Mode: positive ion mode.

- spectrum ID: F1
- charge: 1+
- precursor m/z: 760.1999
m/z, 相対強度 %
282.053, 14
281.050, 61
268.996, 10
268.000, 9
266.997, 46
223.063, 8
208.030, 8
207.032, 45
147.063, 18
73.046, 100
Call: Likely siloxane background ion. Confidence 0.95. tR 11.1 min.

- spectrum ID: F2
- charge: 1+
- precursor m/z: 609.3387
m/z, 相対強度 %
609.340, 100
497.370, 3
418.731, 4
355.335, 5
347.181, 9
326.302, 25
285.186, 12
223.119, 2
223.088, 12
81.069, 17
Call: Ion formula probably C34H50NaO8+. A better scan would help confirm this. tR 11.1 min.

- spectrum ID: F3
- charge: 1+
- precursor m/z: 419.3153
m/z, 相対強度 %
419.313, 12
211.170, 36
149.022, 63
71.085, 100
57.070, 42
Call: C26H43O4+; most likely C26H42O4 as [M+H]+. No structure assigned. Confidence 0.85. tR 11.1 min.
Fragment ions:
  57.070 C4H9+
  71.085 C5H11+
  149.022 C8H5O3+
  211.170 C13H23O2+
  419.313 C26H43O4+ precursor
Ranked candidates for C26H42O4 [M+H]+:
  Maxacalcitol, C=C1C(=CC=C2CCCC3(C)C2CCC3C(C)OCCC(C)(C)O)CC(O)CC1O (30%)
  Diisononyl phthalate, CC(C)CCCCCCOC(=O)c1ccccc1C(=O)OCCCCCCC(C)C (18%)
  CC(C)CCCCCCCCOC(=O)c1ccccc1C(=O)OCCCCC(C)C (6%)
  Bis(3,5,5-trimethylhexyl) phthalate, CC(CCOC(=O)c1ccccc1C(=O)OCCC(C)CC(C)(C)C)CC(C)(C)C (4%)
  Octyl decyl phthalate, CCCCCCCCCCOC(=O)c1ccccc1C(=O)OCCCCCCCC (3%)
  not listed (39%)

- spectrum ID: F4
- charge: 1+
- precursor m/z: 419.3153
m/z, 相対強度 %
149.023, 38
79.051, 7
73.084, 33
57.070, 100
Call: [M+H]+ of C26H42O4; a weak lead is Diisononyl phthalate, CC(C)CCCCCCOC(=O)c1ccccc1C(=O)OCCCCCCC(C)C or something close to it. Confidence 0.53. tR 11.1 min.
Fragment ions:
  57.070 C4H9+
  149.023 C8H5O3+
Ranked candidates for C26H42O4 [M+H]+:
  Diisononyl phthalate, CC(C)CCCCCCOC(=O)c1ccccc1C(=O)OCCCCCCC(C)C (38%)
  Bis(3,5,5-trimethylhexyl) phthalate, CC(CCOC(=O)c1ccccc1C(=O)OCCC(C)CC(C)(C)C)CC(C)(C)C (13%)
  CC(C)CCCCCCCOC(=O)c1ccccc1C(=O)OCCCCCC(C)C (5%)
  bis(4,5,5-trimethylhexyl) benzene-1,2-dicarboxylate, CC(CCCOC(=O)c1ccccc1C(=O)OCCCC(C)C(C)(C)C)C(C)(C)C (4%)
  not listed (40%)

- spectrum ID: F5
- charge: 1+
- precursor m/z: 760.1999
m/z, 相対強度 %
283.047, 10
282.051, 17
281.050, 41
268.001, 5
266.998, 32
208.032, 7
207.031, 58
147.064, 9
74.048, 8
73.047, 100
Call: Likely siloxane background ion. Confidence 0.95. tR 11.1 min.

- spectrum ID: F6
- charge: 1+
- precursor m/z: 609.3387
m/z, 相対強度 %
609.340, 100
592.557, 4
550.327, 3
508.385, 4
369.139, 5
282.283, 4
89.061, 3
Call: Ion formula probably C34H50NaO8+. A better scan would help confirm this. tR 11.1 min.

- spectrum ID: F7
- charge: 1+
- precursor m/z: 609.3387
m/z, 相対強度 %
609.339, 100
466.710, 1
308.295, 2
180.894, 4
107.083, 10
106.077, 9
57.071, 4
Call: Ion formula probably C34H50NaO8+. tR 11.1 min.

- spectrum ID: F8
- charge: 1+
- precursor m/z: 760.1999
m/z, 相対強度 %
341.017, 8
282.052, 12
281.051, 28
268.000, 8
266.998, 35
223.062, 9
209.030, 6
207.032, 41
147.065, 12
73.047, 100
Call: Likely siloxane background ion. Confidence 0.95. tR 11.2 min.

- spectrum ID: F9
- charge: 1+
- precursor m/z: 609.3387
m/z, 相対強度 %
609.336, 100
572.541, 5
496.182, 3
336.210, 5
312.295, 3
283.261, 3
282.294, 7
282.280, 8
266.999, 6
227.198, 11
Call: Ion formula probably C34H50NaO8+. A better scan would help confirm this. tR 11.2 min.

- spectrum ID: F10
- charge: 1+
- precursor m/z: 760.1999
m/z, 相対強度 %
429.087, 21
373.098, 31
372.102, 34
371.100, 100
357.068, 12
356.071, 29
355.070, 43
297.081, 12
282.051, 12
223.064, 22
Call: Likely siloxane background ion. A better scan would help confirm this. Confidence 0.93. tR 11.2 min.

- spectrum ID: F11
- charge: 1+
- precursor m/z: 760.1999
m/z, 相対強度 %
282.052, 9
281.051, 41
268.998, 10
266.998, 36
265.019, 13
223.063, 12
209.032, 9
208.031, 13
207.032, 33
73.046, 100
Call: Likely siloxane background ion. Confidence 0.95. tR 11.2 min.

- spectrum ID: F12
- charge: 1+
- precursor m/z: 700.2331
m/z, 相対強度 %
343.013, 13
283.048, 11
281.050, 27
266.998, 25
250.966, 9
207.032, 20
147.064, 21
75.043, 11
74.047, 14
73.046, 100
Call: Likely siloxane background ion. Confidence 0.95. tR 11.2 min.

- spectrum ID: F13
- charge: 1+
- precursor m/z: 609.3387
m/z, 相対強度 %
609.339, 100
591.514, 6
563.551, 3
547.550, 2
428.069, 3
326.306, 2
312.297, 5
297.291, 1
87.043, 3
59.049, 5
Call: Ion formula probably C34H50NaO8+. A better scan would help confirm this. tR 11.2 min.

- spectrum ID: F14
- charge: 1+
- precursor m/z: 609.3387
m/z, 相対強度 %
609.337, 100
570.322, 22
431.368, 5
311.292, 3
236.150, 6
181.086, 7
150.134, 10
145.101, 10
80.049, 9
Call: Ion formula probably C34H50NaO8+. A better scan would help confirm this. tR 11.2 min.

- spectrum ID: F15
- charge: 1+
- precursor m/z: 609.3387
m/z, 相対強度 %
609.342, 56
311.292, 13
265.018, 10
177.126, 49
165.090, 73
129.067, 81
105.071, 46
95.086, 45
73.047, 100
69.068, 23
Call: Ion formula probably C34H50NaO8+. A better scan would help confirm this. tR 11.2 min.

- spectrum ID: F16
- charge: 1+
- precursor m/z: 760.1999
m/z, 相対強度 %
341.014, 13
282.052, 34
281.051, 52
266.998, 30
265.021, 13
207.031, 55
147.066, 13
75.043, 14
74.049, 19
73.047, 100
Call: Likely siloxane background ion. Confidence 0.95. tR 11.2 min.

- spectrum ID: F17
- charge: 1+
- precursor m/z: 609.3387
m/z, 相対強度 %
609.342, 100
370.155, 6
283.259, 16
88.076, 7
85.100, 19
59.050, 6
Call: Ion formula probably C34H50NaO8+. A better scan would help confirm this. tR 11.2 min.

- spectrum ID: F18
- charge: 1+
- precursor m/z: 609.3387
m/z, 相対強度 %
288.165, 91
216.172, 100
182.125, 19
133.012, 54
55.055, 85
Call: Ion formula probably C34H50NaO8+. A better scan would help confirm this. Confidence 0.68. tR 11.2 min.
Fragment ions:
  55.055 C4H7+
  133.012 C4H5O5+

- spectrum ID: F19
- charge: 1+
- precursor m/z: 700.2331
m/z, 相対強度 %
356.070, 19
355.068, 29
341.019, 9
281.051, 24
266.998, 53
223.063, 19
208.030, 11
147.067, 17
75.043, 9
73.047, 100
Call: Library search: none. No formula scored well. Fragments with one fitting formula: 75.043 C3H7O2+. tR 11.3 min.

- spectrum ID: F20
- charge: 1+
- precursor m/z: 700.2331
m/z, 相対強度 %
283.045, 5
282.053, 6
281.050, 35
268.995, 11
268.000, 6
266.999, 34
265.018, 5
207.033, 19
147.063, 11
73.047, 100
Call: Likely siloxane background ion. Confidence 0.95. tR 11.3 min.

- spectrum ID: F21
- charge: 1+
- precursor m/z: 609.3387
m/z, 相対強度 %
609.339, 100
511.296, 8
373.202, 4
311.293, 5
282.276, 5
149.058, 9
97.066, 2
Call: Ion formula probably C34H50NaO8+. A better scan would help confirm this. Confidence 0.69. tR 11.3 min.
Fragment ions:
  149.058 C7H10NaO2+
  311.293 C20H39O2+
  373.202 C22H29O5+
  609.339 C34H50NaO8+ precursor

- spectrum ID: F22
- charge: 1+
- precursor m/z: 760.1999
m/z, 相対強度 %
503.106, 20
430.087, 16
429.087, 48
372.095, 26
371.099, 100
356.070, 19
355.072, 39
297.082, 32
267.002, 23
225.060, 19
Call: Likely siloxane background ion. A better scan would help confirm this. Confidence 0.93. tR 11.3 min.

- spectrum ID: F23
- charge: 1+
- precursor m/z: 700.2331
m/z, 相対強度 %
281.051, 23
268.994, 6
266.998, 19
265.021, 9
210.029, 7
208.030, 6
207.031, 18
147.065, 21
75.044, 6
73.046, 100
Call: Likely siloxane background ion. Confidence 0.95. tR 11.3 min.

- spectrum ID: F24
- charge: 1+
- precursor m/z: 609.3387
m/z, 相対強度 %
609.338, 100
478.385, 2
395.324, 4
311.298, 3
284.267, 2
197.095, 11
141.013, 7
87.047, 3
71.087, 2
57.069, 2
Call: Ion formula probably C34H50NaO8+. A better scan would help confirm this. tR 11.3 min.

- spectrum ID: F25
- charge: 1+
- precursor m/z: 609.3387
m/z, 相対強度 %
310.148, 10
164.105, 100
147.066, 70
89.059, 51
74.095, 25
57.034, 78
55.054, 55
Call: Ion formula probably C34H50NaO8+. A better scan would help confirm this. Confidence 0.71. tR 11.3 min.
Fragment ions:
  55.054 C4H7+
  57.034 C3H5O+

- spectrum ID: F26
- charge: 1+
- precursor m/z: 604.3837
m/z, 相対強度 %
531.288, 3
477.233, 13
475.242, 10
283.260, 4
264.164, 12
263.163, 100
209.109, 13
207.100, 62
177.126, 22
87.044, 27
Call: Composition C34H54NO8+; not identified further. A better scan would help confirm this. tR 11.3 min.

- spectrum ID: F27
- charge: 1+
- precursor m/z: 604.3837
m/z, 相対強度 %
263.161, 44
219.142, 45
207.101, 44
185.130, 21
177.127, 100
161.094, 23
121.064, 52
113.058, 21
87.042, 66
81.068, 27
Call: Ion formula probably C34H54NO8+. A better scan would help confirm this. Some main peaks are unassigned, so the spectrum may be mixed. tR 11.3 min.

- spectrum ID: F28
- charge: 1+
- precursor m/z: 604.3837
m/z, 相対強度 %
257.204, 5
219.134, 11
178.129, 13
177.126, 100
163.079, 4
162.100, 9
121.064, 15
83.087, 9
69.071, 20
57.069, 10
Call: Composition C34H54NO8+; not identified further. A better scan would help confirm this. tR 11.3 min.

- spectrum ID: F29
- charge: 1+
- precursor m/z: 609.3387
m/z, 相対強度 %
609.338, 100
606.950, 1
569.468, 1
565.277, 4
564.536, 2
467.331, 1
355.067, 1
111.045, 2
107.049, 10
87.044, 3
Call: Ion formula probably C34H50NaO8+. A better scan would help confirm this. Confidence 0.70. tR 11.3 min.
Fragment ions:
  87.044 C4H7O2+
  107.049 C7H7O+
  565.277 C31H42NaO8+ (loss of C3H8)
  609.338 C34H50NaO8+ precursor

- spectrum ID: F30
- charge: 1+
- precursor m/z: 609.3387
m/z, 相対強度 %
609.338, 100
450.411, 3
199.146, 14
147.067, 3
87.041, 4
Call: Ion formula probably C34H50NaO8+. A better scan would help confirm this. Confidence 0.78. tR 11.3 min.

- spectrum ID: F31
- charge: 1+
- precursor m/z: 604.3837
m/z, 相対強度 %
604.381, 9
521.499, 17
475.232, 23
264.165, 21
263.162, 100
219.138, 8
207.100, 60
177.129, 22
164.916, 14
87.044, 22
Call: Composition C34H54NO8+; not identified further. A better scan would help confirm this. tR 11.3 min.

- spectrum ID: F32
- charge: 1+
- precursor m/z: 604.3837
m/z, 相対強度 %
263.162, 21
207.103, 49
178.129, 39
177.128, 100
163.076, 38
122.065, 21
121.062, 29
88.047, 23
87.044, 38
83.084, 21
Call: Ion formula probably C34H54NO8+. A better scan would help confirm this. tR 11.3 min.

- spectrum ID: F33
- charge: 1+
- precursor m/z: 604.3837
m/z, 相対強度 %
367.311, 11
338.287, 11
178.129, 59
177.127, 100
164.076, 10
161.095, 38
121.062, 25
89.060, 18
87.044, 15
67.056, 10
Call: [M+NH4]+ of C34H50O8; best candidate, uncertain: Cc1cc(CCC(=O)OCCOCCOCCOC(=O)CCc2cc(C)c(O)c(C(C)(C)C)c2)cc(C(C)(C)C)c1O. A better scan would help confirm this. Confidence 0.57. tR 11.3 min.
Fragment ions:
  87.044 C4H7O2+
  161.095 C11H13O+
  177.127 C12H17O+
Ranked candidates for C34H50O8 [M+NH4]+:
  Cc1cc(CCC(=O)OCCOCCOCCOC(=O)CCc2cc(C)c(O)c(C(C)(C)C)c2)cc(C(C)(C)C)c1O (57%)
  Cc1c(CCC(=O)OCCOCCOCCOC(=O)CCc2ccc(O)c(C(C)(C)C)c2C)ccc(O)c1C(C)(C)C (3%)
  not listed (40%)

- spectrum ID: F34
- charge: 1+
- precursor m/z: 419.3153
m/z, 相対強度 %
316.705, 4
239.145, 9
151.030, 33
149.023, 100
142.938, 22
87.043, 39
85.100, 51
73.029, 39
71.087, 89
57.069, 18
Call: Composition C26H43O4+; not identified further. A better scan would help confirm this. Confidence 0.98. tR 11.3 min.
Fragment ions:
  73.029 C3H5O2+
  85.100 C6H13+
  87.043 C4H7O2+
  149.023 C8H5O3+
Ranked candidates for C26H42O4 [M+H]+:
  Diisononyl phthalate, CC(C)CCCCCCOC(=O)c1ccccc1C(=O)OCCCCCCC(C)C (23%)
  Maxacalcitol, C=C1C(=CC=C2CCCC3(C)C2CCC3C(C)OCCC(C)(C)O)CC(O)CC1O (16%)
  CC(C)CCCCCCCCOC(=O)c1ccccc1C(=O)OCCCCC(C)C (4%)
  Bis(3,5,5-trimethylhexyl) phthalate, CC(CCOC(=O)c1ccccc1C(=O)OCCC(C)CC(C)(C)C)CC(C)(C)C (4%)
  Octyl decyl phthalate, CCCCCCCCCCOC(=O)c1ccccc1C(=O)OCCCCCCCC (4%)
  not listed (49%)

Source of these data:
Organism or sample type: Tunicata
Instrument: 6545 Q-TOF LC/MS
Preparation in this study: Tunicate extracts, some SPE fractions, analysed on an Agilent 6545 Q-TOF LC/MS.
Method: Agilent 6545 Q-TOF LC/MS
Material: tunicate
Dataset: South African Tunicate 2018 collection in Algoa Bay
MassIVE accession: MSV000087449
